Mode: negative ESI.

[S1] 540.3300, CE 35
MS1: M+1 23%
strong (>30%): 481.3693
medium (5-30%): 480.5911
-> Best ion formula, uncertain: C25H51NO9P-. This scan alone may not settle the call. Much of the strong signal is not assigned to this ion. RT = 93.5 min

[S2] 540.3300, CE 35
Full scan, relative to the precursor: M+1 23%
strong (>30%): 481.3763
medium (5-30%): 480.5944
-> Best ion formula, uncertain: C25H51NO9P-. This scan alone may not settle the call. Much of the strong signal is not assigned to this ion. RT = 93.5 min

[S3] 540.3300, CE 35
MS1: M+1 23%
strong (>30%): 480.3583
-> Best ion formula, uncertain: C25H51NO9P-. This scan alone may not settle the call. RT = 93.5 min

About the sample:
Listed for the study as a whole: Petroselinum crispum, blank sample
Mass spectrometer: LTQ-FT (Thermo Fisher Scientific)
Sample: treatment: cultivation shelf grown; tissue: shoot; organism: Petroselinum crispum; cultivar: Paramount
Project: LC-MS analysis of parsley
